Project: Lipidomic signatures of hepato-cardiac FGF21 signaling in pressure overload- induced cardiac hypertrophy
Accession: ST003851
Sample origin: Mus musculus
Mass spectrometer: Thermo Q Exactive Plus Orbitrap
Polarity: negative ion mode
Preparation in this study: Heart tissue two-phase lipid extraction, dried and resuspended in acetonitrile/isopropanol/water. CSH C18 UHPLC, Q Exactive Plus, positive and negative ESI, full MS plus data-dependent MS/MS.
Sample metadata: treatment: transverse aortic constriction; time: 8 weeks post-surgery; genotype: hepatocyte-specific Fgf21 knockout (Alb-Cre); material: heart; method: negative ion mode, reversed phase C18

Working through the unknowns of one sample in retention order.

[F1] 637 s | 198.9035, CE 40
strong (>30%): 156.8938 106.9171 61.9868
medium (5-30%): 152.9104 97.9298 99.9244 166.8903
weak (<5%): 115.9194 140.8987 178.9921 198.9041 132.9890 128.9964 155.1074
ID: Reads as inorganic or metal-containing ion. (p = 0.80) The spectrum may be mixed.

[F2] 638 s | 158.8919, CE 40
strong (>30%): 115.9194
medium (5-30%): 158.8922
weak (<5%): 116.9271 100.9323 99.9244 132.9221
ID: Reads as inorganic or metal-containing ion. (p = 0.80) The spectrum may be mixed.

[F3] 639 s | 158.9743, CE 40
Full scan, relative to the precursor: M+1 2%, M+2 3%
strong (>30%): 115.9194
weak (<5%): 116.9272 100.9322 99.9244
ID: Reads as inorganic or metal-containing ion. (p = 0.80)

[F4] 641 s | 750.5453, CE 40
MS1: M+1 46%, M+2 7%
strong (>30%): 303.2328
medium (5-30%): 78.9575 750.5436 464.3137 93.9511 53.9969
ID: Ion formula C43H77NO7P-; adduct and structure open. Class: Glycerophospholipids. (p = 0.99).
Peak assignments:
m/z 750.5436 C43H77NO7P- precursor
m/z 464.3137 C23H47NO6P-
m/z 303.2328 C20H31O2-

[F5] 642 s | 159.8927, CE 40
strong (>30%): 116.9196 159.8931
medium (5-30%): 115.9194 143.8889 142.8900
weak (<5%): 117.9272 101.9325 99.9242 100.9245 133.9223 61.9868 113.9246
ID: Reads as inorganic or metal-containing ion. (p = 0.80)

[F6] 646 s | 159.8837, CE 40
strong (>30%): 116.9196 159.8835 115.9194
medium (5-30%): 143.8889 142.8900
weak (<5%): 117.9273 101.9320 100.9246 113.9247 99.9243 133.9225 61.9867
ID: Reads as inorganic or metal-containing ion. (p = 0.80) The spectrum may be mixed.

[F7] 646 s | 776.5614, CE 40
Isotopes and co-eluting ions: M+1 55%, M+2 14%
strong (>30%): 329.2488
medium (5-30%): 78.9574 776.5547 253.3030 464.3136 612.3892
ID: Best ion formula, uncertain: C45H79NO7P-. Class: Glycerophospholipids. (p = 0.68).
Peak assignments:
m/z 776.5547 C45H79NO7P- precursor
m/z 464.3136 C23H47NO6P-
m/z 329.2488 C22H33O2-

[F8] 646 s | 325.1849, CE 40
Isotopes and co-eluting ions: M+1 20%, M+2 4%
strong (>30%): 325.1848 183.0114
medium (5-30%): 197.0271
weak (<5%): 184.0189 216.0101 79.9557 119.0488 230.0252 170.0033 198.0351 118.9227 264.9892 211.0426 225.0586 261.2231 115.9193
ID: Tentatively 4-dodecan-6-ylbenzenesulfonic acid, CCCCCCC(CCCCC)c1ccc(S(=O)(=O)O)cc1 or a related isomer (C18H30O3S, [M-H]-). Class: Benzene and substituted derivatives. (p = 0.52).
Peak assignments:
m/z 325.1848 C18H29O3S- precursor
m/z 197.0271 C9H9O3S-
m/z 183.0114 C8H7O3S-
Possible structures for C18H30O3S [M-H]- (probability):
4-dodecan-3-ylbenzenesulfonic acid, CCCCCCCCCC(CC)c1ccc(S(=O)(=O)O)cc1 (0.30)
4-dodecan-2-ylbenzenesulfonic acid, CCCCCCCCCCC(C)c1ccc(S(=O)(=O)O)cc1 (0.09)
4-dodecan-6-ylbenzenesulfonic acid, CCCCCCC(CCCCC)c1ccc(S(=O)(=O)O)cc1 (0.03)
4-(4,6,8-trimethylnonan-3-yl)benzenesulfonic acid, CCC(c1ccc(S(=O)(=O)O)cc1)C(C)CC(C)CC(C)C (0.03)
none of these (0.55)

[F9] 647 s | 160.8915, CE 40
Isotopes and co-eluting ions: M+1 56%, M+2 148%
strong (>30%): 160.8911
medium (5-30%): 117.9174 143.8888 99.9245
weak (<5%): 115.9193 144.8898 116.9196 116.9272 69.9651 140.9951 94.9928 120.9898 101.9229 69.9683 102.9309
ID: Reads as inorganic or metal-containing ion. (p = 0.80)

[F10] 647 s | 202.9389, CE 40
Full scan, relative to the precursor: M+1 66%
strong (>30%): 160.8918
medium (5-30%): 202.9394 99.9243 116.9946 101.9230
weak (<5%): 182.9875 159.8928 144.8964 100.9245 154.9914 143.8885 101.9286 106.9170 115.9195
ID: Reads as inorganic or metal-containing ion. (p = 0.80)

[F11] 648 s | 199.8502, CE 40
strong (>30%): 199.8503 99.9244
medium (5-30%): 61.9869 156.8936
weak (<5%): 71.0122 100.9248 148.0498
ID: Reads as inorganic or metal-containing ion. (p = 0.80)

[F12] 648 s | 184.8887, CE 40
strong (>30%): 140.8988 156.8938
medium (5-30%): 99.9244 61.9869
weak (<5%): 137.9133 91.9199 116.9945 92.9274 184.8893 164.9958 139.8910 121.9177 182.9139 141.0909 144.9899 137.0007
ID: Reads as inorganic or metal-containing ion. (p = 0.80)

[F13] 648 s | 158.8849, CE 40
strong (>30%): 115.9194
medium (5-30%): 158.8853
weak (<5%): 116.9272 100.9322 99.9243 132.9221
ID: Reads as inorganic or metal-containing ion. (p = 0.80) The spectrum may be mixed.

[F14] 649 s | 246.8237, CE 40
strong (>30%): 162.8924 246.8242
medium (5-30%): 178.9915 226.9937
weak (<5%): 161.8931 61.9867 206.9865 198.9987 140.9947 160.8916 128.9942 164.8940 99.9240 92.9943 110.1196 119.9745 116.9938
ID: Reads as inorganic or metal-containing ion. (p = 0.80)

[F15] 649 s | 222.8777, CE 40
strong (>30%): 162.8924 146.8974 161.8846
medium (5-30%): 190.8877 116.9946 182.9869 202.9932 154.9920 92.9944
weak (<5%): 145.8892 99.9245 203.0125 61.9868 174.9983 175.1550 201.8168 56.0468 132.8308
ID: Reads as inorganic or metal-containing ion. (p = 0.80)

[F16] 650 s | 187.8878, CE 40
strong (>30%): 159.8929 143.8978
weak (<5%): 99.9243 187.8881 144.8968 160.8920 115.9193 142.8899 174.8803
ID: Reads as inorganic or metal-containing ion. (p = 0.80)

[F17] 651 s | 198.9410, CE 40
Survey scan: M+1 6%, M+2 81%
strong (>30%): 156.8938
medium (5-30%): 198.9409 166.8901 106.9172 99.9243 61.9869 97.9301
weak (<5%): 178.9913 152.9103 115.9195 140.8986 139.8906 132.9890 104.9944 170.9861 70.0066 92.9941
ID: Reads as inorganic or metal-containing ion. (p = 0.80)

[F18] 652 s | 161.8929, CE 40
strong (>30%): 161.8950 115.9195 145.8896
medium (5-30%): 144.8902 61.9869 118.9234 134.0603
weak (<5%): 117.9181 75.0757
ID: Reads as inorganic or metal-containing ion. (p = 0.80) The spectrum may be mixed.

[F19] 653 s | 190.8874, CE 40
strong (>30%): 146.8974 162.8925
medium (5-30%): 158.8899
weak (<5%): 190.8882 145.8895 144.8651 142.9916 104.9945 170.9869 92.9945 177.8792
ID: Reads as inorganic or metal-containing ion. (p = 0.80)

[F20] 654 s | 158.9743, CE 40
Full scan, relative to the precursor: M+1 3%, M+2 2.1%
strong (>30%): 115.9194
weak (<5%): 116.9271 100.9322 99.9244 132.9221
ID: Reads as inorganic or metal-containing ion. (p = 0.80)

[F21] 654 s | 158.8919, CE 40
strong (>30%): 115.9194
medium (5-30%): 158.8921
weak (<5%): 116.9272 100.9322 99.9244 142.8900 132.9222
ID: Reads as inorganic or metal-containing ion. (p = 0.80) The spectrum may be mixed.

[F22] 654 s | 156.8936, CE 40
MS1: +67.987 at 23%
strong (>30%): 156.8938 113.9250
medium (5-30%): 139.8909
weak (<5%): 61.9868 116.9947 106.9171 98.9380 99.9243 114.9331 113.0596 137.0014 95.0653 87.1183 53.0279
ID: Reads as inorganic or metal-containing ion. (p = 0.80)

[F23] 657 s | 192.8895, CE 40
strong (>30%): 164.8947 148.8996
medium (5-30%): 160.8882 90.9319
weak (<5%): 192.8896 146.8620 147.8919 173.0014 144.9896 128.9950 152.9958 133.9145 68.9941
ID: Reads as inorganic or metal-containing ion. (p = 0.80)

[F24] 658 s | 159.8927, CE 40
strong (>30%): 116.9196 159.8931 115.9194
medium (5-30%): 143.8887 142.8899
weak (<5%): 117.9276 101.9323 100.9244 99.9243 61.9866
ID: Reads as inorganic or metal-containing ion. (p = 0.80)

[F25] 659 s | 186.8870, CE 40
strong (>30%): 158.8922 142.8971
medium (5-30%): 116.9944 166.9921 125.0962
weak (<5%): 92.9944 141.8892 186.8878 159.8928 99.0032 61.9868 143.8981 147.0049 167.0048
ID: Reads as inorganic or metal-containing ion. (p = 0.80)
